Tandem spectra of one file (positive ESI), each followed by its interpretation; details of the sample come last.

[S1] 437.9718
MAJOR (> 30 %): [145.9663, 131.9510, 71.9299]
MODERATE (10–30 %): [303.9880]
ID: Likely inorganic or metal-containing ion. Confidence 0.65.

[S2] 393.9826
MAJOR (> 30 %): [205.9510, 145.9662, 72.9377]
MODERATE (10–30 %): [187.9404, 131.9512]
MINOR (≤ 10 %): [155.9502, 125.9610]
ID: Likely inorganic or metal-containing ion. Confidence 0.65.

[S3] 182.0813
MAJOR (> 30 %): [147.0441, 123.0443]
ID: Tentative composition C9H12NO3+. Another ion of the same compound would help confirm this. Confidence 0.71.
Peak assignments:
123.0443 C7H7O2+
147.0441 C9H7O2+

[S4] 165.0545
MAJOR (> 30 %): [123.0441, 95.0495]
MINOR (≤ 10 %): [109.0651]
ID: Tentative composition C9H9O3+. Confidence 0.88.
Peak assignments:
95.0495 C6H7O+
109.0651 C7H9O+
123.0441 C7H7O2+

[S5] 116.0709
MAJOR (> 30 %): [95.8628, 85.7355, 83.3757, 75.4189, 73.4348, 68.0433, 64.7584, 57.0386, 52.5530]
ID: Tentative composition C5H10NO2+. Some main peaks are unassigned, so the spectrum may be mixed.

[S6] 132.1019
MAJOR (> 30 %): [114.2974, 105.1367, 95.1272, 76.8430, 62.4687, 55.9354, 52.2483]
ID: Tentative composition C6H14NO2+. Some main peaks are unassigned, so the spectrum may be mixed.

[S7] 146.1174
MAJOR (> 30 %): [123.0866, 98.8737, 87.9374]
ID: Tentative composition C7H16NO2+. Some main peaks are unassigned, so the spectrum may be mixed.

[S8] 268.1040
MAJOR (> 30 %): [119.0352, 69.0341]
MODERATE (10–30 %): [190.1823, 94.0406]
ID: Likely formula C10H13N5O4 ([M+H]+, ion C10H14N5O4+). Confidence 0.73.
Peak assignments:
69.0341 C4H5O+
94.0406 C4H4N3+
119.0352 C5H3N4+
Possible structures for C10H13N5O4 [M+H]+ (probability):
Adenosine, Nc1ncnc2c1ncn2C1OC(CO)C(O)C1O: 0.26
2-(6-aminopurin-9-yl)-3,4-bis(hydroxymethyl)oxetan-3-ol, Nc1ncnc2c1ncn2C1OC(CO)C1(O)CO: 0.04
other: 0.70

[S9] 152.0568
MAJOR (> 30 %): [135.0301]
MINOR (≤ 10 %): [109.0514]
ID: The ion is C5H6N5O+. This scan alone may not settle the call. Confidence 0.98.
Peak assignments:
109.0514 C4H5N4+
135.0301 C5H3N4O+

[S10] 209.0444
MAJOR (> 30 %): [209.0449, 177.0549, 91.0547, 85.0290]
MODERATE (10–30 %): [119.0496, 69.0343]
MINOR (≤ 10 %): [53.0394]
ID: Tentative composition C10H9O5+. Another ion of the same compound would help confirm this. Confidence 0.74.
Peak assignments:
53.0394 C4H5+
69.0343 C4H5O+
85.0290 C4H5O2+
91.0547 C7H7+
119.0496 C8H7O+
209.0449 C10H9O5+ precursor

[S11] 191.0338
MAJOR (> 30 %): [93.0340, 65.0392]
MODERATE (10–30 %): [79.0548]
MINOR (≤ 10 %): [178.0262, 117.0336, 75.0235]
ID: Tentative composition C10H7O4+.

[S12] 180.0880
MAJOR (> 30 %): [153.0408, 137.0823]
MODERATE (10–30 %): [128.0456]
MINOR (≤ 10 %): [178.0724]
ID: Likely formula C7H9N5O ([M+H]+, ion C7H10N5O+). Confidence 0.85.
Peak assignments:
137.0823 C6H9N4+
Possible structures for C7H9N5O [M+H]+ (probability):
CN(C)c1nc2nc[nH]c2c(=O)[nH]1: 0.26
1,3-Dimethylisoguanine, Cn1c2ncnc-2c(N)n(C)c1=O: 0.06
3, 7-dimethylisoguanine (1), Cn1cnc2c1c(=N)nc(O)n2C: 0.06
other: 0.62

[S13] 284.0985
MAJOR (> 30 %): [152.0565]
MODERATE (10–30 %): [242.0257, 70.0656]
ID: Tentative composition C10H14N5O5+. Confidence 0.68.
Peak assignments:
70.0656 C4H8N+
152.0565 C5H6N5O+
Possible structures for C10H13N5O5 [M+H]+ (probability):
Guanosine, Nc1nc2c(ncn2C2OC(CO)C(O)C2O)c(=O)[nH]1: 0.26
other: 0.74

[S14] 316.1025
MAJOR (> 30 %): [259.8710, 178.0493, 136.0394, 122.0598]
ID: Tentative composition C13H18NO8+. Confidence 0.73.
Peak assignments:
122.0598 C7H8NO+
136.0394 C7H6NO2+
178.0493 C9H8NO3+
Possible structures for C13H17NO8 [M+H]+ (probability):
O=C(O)c1cc(NC2OC(CO)C(O)C(O)C2O)ccc1O: 0.26
O=C(O)c1ccccc1NOC1OC(CO)C(O)C(O)C1O: 0.04
O=C(O)c1cc(O)ccc1NC1OC(CO)C(O)C(O)C1O (in silico): 0.03
other: 0.67

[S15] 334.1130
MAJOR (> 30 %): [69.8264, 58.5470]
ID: Tentative composition C13H20NO9+. Another ion of the same compound would help confirm this. Some main peaks are unassigned, so the spectrum may be mixed.

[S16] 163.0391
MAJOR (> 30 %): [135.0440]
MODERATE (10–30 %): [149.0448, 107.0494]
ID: Likely formula C9H6O3 ([M+H]+, ion C9H7O3+). Confidence 0.74.
Peak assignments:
107.0494 C7H7O+
135.0440 C8H7O2+

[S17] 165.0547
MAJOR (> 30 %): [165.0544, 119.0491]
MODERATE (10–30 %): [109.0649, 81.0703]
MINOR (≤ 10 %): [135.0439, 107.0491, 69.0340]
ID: Tentative composition C9H9O3+. Confidence 0.51.
Peak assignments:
69.0340 C4H5O+
81.0703 C6H9+
107.0491 C7H7O+
109.0649 C7H9O+
119.0491 C8H7O+
135.0439 C8H7O2+
165.0544 C9H9O3+ precursor

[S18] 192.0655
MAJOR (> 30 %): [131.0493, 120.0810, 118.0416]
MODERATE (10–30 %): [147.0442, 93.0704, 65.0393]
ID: Tentative composition C10H10NO3+. Confidence 0.65.
Peak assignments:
65.0393 C5H5+
93.0704 C7H9+
118.0416 C8H6O+•
120.0810 C8H10N+
131.0493 C9H7O+
147.0442 C9H7O2+
Possible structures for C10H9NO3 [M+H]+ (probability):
5-(2-methylphenyl)-1,3-oxazolidine-2,4-dione, Cc1ccccc1C1OC(=O)NC1=O: 0.08
5-(4-methylphenyl)-1,3-oxazolidine-2,4-dione, Cc1ccc(C2OC(=O)NC2=O)cc1: 0.04
other: 0.88

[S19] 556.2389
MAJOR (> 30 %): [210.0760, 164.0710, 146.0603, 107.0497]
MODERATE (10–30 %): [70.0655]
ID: Tentative composition C26H38NO12+. Confidence 0.53.
Peak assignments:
70.0655 C4H8N+
107.0497 C7H7O+
146.0603 C9H8NO+
164.0710 C9H10NO2+
210.0760 C10H12NO4+

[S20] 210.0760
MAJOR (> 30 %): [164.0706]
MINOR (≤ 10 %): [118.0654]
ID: Tentative composition C10H12NO4+. Another ion of the same compound would help confirm this. Confidence 0.88.
Peak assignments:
118.0654 C8H8N+
164.0706 C9H10NO2+

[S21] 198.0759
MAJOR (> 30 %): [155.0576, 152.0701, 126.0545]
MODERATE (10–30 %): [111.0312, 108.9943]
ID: Likely formula C9H11NO4 ([M+H]+, ion C9H12NO4+). Confidence 0.73.
Peak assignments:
111.0312 C5H5NO2+•
126.0545 C6H8NO2+
152.0701 C8H10NO2+
155.0576 C7H9NO3+•

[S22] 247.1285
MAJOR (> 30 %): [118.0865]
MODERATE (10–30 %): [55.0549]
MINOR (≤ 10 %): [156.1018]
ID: Tentative composition C10H19N2O5+. Confidence 0.64.
Peak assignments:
55.0549 C4H7+
118.0865 C5H12NO2+
156.1018 C8H14NO2+
Possible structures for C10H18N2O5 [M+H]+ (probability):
gamma-glutamylvaline, CC(C)C(NC(=O)CCC(N)C(=O)O)C(=O)O: 0.26
other: 0.74

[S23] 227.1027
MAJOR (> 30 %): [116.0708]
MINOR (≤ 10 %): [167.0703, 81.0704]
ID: Likely formula C10H14N2O4 ([M+H]+, ion C10H15N2O4+). Confidence 0.73.
Peak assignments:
81.0704 C6H9+
116.0708 C5H10NO2+
167.0703 C9H11O3+
Possible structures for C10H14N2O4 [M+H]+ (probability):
PyroGlu-Pro, O=C1CCC(C(=O)N2CCCC2C(=O)O)N1: 0.18
other: 0.82

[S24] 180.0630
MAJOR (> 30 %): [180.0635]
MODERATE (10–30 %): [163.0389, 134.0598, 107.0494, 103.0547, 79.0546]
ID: The ion is C7H11NNaO3+. Another ion of the same compound would help confirm this.

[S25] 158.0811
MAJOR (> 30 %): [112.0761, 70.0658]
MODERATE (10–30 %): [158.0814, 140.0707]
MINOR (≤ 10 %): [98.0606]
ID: Likely formula C7H11NO3 ([M+H]+, ion C7H12NO3+). Confidence 0.89.
Peak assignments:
70.0658 C4H8N+
98.0606 C5H8NO+
112.0761 C6H10NO+
140.0707 C7H10NO2+
158.0814 C7H12NO3+ precursor
Possible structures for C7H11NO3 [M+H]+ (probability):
N-acetylproline, CC(=O)N1CCCC1C(=O)O: 0.45
(1-acetylpyrrolidin-2-yl) formate, CC(=O)N1CCCC1OC=O: 0.05
other: 0.50

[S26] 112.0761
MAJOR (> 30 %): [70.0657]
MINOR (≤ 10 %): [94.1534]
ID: Tentative composition C6H10NO+. May be an in-source fragment. Confidence 0.72.
Peak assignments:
70.0657 C4H8N+

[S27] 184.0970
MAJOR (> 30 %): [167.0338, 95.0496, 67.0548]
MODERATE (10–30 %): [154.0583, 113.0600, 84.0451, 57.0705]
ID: Tentative composition C9H14NO3+. Confidence 0.64.
Peak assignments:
57.0705 C4H9+
67.0548 C5H7+
84.0451 C4H6NO+
95.0496 C6H7O+
113.0600 C6H9O2+

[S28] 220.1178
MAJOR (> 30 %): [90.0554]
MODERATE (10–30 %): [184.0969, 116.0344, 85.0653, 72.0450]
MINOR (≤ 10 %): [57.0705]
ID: [M+H]+ of C9H17NO5, probably pantothenic acid, CC(C)(CO)C(O)C(=O)NCCC(=O)O. Confidence 0.82.
Peak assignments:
57.0705 C4H9+
72.0450 C3H6NO+
85.0653 C5H9O+
90.0554 C3H8NO2+
116.0344 C4H6NO3+ (*C(=O)NCCC(=O)O)
184.0969 C9H14NO3+
Possible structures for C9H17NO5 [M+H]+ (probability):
pantothenic acid, CC(C)(CO)C(O)C(=O)NCCC(=O)O: 0.82
other: 0.18

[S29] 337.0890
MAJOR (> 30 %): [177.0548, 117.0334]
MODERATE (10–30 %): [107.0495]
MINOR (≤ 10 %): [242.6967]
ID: Tentative composition C16H17O8+. This scan alone may not settle the call. Confidence 0.90.
Peak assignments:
107.0495 C7H7O+
117.0334 C8H5O+
177.0548 C10H9O3+
Possible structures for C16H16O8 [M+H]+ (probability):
Dattelic acid, O=C(C=Cc1ccc(O)c(O)c1)OC1CC(C(=O)O)=CC(O)C1O: 0.19
3-Caffeoylquinic acid lactone, O=C(C=Cc1ccc(O)c(O)c1)OC1CC2(O)CC(OC2=O)C1O: 0.03
other: 0.78
